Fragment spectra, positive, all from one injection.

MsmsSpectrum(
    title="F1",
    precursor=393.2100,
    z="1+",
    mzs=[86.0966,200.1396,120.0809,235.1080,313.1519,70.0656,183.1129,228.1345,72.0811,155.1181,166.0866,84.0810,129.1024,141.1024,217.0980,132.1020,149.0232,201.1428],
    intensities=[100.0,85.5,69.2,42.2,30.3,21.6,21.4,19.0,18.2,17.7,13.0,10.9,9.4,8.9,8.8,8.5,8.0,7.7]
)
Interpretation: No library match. Formula: undetermined. Low-mass fragments fit 120.0809 C8H10N+, 86.0966 C5H12N+, 84.0810 C5H10N+, 72.0811 C4H10N+, 70.0656 C4H8N+. Possible markers: 120.0809 (phenylalanine immonium), 86.0966 (leucine or isoleucine immonium), 70.0656 (proline immonium). It comes off at 2.5 min.

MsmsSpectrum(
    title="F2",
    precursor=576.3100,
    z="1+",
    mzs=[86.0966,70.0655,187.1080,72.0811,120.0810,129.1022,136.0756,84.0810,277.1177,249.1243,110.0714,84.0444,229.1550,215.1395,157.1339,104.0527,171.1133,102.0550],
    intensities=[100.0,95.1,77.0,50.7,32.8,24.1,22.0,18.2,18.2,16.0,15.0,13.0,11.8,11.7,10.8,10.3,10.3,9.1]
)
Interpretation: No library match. Formula: undetermined. Low-mass fragments fit 157.1339 C8H17N2O+, 120.0810 C8H10N+, 102.0550 C4H8NO2+, 86.0966 C5H12N+, 84.0810 C5H10N+, 84.0444 C4H6NO+, 72.0811 C4H10N+, 70.0655 C4H8N+. Possible markers: 120.0810 (phenylalanine immonium), 86.0966 (leucine or isoleucine immonium), 84.0810 (lysine or pipecolate immonium). It comes off at 2.6 min.

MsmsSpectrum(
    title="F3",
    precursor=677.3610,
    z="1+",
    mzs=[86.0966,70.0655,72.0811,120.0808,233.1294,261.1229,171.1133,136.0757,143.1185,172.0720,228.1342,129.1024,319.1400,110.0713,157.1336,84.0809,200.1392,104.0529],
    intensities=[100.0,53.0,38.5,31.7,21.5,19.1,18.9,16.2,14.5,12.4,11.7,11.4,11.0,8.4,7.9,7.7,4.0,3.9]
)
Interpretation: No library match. Formula: undetermined. Low-mass fragments fit 143.1185 C7H15N2O+, 120.0808 C8H10N+, 86.0966 C5H12N+, 84.0809 C5H10N+, 72.0811 C4H10N+, 70.0655 C4H8N+. Possible markers: 120.0808 (phenylalanine immonium), 86.0966 (leucine or isoleucine immonium), 70.0655 (proline immonium). It comes off at 2.4 min.

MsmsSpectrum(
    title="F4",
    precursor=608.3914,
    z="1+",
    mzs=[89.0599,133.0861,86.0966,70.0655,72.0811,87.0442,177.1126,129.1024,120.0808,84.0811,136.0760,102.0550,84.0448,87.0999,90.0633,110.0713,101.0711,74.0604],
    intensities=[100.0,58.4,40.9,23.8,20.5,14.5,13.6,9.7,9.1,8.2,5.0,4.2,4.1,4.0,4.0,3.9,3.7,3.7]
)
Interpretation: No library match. Candidate ion formulas, none certain: C32H54N3O8+ 0.10. Low-mass fragments fit 120.0808 C8H10N+, 89.0599 C4H9O2+, 87.0442 C4H7O2+, 86.0966 C5H12N+, 84.0811 C5H10N+, 72.0811 C4H10N+, 70.0655 C4H8N+. Possible markers: 89.0599 (polyethylene glycol unit), 86.0966 (leucine or isoleucine immonium), 70.0655 (proline immonium). It comes off at 2.5 min.

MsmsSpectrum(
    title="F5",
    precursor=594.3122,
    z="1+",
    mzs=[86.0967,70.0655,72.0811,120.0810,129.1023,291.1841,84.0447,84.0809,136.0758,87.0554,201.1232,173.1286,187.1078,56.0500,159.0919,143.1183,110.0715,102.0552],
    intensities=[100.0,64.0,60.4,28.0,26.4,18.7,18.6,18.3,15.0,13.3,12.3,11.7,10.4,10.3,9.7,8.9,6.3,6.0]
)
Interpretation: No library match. Formula: undetermined. Low-mass fragments fit 159.0919 C10H11N2+, 143.1183 C7H15N2O+, 120.0810 C8H10N+, 102.0552 C4H8NO2+, 87.0554 C3H7N2O+, 86.0967 C5H12N+, 84.0809 C5H10N+, 84.0447 C4H6NO+, 72.0811 C4H10N+, 70.0655 C4H8N+, 56.0500 C3H6N+. Possible markers: 120.0810 (phenylalanine immonium), 86.0967 (leucine or isoleucine immonium), 84.0809 (lysine or pipecolate immonium). It comes off at 2.4 min.

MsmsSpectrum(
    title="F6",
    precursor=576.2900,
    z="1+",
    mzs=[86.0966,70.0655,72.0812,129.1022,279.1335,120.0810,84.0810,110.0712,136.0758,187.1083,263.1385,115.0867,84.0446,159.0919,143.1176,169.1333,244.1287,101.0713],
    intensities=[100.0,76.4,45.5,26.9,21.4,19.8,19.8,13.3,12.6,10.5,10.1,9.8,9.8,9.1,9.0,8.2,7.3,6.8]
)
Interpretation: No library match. Formula: undetermined. Low-mass fragments fit 159.0919 C10H11N2+, 120.0810 C8H10N+, 115.0867 C5H11N2O+, 110.0712 C5H8N3+, 101.0713 C4H9N2O+, 86.0966 C5H12N+, 84.0810 C5H10N+, 84.0446 C4H6NO+, 72.0812 C4H10N+, 70.0655 C4H8N+. Possible markers: 120.0810 (phenylalanine immonium), 86.0966 (leucine or isoleucine immonium), 84.0810 (lysine or pipecolate immonium). It comes off at 2.4 min.

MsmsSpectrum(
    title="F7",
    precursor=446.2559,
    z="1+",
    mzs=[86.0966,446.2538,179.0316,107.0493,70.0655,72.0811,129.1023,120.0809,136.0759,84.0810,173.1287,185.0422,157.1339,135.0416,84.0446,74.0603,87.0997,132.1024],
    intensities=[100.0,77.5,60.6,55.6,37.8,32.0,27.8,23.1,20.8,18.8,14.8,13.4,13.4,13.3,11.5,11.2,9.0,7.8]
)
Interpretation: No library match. Formula: undetermined. Low-mass fragments fit 157.1339 C8H17N2O+, 132.1024 C6H14NO2+, 120.0809 C8H10N+, 86.0966 C5H12N+, 84.0810 C5H10N+, 84.0446 C4H6NO+, 74.0603 C3H8NO+, 72.0811 C4H10N+, 70.0655 C4H8N+. Possible markers: 120.0809 (phenylalanine immonium), 86.0966 (leucine or isoleucine immonium), 84.0810 (lysine or pipecolate immonium). It comes off at 2.5 min.

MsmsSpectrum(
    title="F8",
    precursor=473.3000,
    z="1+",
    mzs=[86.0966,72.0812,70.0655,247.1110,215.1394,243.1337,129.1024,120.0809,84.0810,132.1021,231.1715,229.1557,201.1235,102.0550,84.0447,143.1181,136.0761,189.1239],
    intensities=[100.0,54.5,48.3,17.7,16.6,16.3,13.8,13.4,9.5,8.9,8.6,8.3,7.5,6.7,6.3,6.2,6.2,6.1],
    ion=["C5H12N+","C4H10N+","C4H8N+","C18H15O+","C10H19N2O3+","C11H19N2O4+","C6H13N2O+","C8H10N+","C5H10N+","C6H14NO2+","C11H23N2O3+","C11H21N2O3+","C9H17N2O3+","C4H8NO2+","C4H6NO+","C7H15N2O+","C8H10NO+","C8H17N2O3+"]
)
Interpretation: Tentative composition C22H41N4O7+. It comes off at 2.6 min.

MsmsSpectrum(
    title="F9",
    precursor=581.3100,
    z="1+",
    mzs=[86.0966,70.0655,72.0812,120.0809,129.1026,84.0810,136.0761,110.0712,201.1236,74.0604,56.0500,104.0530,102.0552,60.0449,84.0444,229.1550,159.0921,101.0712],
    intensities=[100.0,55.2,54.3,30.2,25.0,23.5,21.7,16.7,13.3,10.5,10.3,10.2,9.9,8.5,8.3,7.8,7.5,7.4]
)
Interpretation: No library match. Formula: undetermined. Low-mass fragments fit 159.0921 C10H11N2+, 136.0761 C8H10NO+, 129.1026 C6H13N2O+, 120.0809 C8H10N+, 110.0712 C5H8N3+, 102.0552 C4H8NO2+, 101.0712 C4H9N2O+, 86.0966 C5H12N+, 84.0810 C5H10N+, 84.0444 C4H6NO+, 74.0604 C3H8NO+, 72.0812 C4H10N+, 70.0655 C4H8N+, 60.0449 C2H6NO+, 56.0500 C3H6N+. Possible markers: 136.0761 (tyrosine immonium), 120.0809 (phenylalanine immonium), 110.0712 (histidine immonium). It comes off at 2.5 min.

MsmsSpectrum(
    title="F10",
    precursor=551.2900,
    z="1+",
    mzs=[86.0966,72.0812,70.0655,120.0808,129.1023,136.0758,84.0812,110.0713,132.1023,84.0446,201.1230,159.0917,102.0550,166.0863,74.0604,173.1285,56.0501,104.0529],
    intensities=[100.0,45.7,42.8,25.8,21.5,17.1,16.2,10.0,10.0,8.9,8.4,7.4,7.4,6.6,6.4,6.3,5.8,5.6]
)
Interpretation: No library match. Candidate ion formulas, none certain: C33H40N2NaO4+ 0.25. Low-mass fragments fit 159.0917 C10H11N2+, 132.1023 C6H14NO2+, 120.0808 C8H10N+, 102.0550 C4H8NO2+, 86.0966 C5H12N+, 84.0812 C5H10N+, 84.0446 C4H6NO+, 74.0604 C3H8NO+, 72.0812 C4H10N+, 70.0655 C4H8N+, 56.0501 C3H6N+. Possible markers: 120.0808 (phenylalanine immonium), 86.0966 (leucine or isoleucine immonium), 84.0812 (lysine or pipecolate immonium). It comes off at 2.5 min.

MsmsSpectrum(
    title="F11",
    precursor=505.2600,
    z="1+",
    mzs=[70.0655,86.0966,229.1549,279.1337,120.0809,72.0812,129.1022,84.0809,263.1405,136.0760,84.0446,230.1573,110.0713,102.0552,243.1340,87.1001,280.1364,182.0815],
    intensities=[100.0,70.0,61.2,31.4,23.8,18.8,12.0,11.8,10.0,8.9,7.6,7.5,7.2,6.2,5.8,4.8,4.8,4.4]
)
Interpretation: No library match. Formula: undetermined. Low-mass fragments fit 120.0809 C8H10N+, 102.0552 C4H8NO2+, 86.0966 C5H12N+, 84.0809 C5H10N+, 84.0446 C4H6NO+, 72.0812 C4H10N+, 70.0655 C4H8N+. Possible markers: 120.0809 (phenylalanine immonium), 86.0966 (leucine or isoleucine immonium), 70.0655 (proline immonium). It comes off at 2.5 min.

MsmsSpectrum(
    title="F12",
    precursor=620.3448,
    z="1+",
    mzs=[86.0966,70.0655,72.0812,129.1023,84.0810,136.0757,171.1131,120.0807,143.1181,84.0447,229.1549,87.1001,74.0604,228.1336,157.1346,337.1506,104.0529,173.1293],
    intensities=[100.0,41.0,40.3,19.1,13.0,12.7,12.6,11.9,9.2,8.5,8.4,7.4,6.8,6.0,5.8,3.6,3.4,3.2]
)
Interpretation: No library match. Formula: undetermined. Low-mass fragments fit 157.1346 C8H17N2O+, 120.0807 C8H10N+, 86.0966 C5H12N+, 84.0810 C5H10N+, 84.0447 C4H6NO+, 74.0604 C3H8NO+, 72.0812 C4H10N+, 70.0655 C4H8N+. Possible markers: 86.0966 (leucine or isoleucine immonium), 70.0655 (proline immonium). It comes off at 2.5 min.

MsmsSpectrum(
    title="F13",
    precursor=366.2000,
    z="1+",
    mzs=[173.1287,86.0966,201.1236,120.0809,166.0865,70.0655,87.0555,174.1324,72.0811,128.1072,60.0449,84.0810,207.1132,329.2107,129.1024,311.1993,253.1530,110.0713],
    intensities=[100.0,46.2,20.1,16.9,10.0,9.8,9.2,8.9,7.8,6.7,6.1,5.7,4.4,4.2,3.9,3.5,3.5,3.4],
    ion=["C8H17N2O2+","C5H12N+","C9H17N2O3+","C8H10N+","C9H12NO2+","C4H8N+","C3H7N2O+","","C4H10N+","C7H14NO+","C2H6NO+","C5H10N+","C11H15N2O2+","","","","",""]
)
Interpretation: [M+H]+ of C18H27N3O5; a weak lead is Ser-Leu-Phe, CC(C)CC(NC(=O)C(N)CO)C(=O)NC(Cc1ccccc1)C(=O)O or something close to it. Class: Polypeptides. It comes off at 2.4 min.
Possible structures for C18H27N3O5 [M+H]+ (probability): Ser-Ile-Phe, CCC(C)C(NC(=O)C(N)CO)C(=O)NC(Cc1ccccc1)C(=O)O 23%; Ser-Leu-Phe, CC(C)CC(NC(=O)C(N)CO)C(=O)NC(Cc1ccccc1)C(=O)O 13%; none of these 64%

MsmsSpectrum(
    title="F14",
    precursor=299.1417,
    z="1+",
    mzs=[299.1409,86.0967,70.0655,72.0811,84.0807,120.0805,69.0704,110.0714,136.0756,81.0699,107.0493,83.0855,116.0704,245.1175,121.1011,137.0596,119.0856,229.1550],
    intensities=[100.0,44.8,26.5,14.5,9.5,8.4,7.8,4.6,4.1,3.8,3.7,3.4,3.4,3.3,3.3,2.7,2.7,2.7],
    ion=["precursor","C5H12N+","C4H8N+","C4H10N+","C5H10N+","C8H10N+","C5H9+","","C8H10NO+","C6H9+","C7H7O+","C6H11+","C5H10NO2+","C10H22NaO3S+ (C2H2N2 lost)","C9H13+","C8H9O2+","C9H11+","C11H21N2O3+ (CH3NaS lost)"]
)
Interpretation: Ion C12H24N2NaO3S+, likely [M+Na]+ of C12H24N2O3S; structure open. Another ion of the same compound would help confirm this. It comes off at 2.5 min.

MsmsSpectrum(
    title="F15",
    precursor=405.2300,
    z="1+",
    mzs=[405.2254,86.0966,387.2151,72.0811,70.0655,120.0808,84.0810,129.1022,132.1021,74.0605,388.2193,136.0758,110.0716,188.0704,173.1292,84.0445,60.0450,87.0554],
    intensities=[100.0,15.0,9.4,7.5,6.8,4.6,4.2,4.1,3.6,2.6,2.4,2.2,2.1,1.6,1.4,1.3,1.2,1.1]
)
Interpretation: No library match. Formula: undetermined. Low-mass fragments fit 120.0808 C8H10N+, 87.0554 C3H7N2O+, 86.0966 C5H12N+, 84.0810 C5H10N+, 84.0445 C4H6NO+, 74.0605 C3H8NO+, 72.0811 C4H10N+, 70.0655 C4H8N+, 60.0450 C2H6NO+. Possible markers: 120.0808 (phenylalanine immonium), 86.0966 (leucine or isoleucine immonium), 84.0810 (lysine or pipecolate immonium). It comes off at 2.5 min.

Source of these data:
Source: Rattus norvegicus
Mass spectrometer: Q Exactive
Material: feces
Title: ONR RatStudy
Accession: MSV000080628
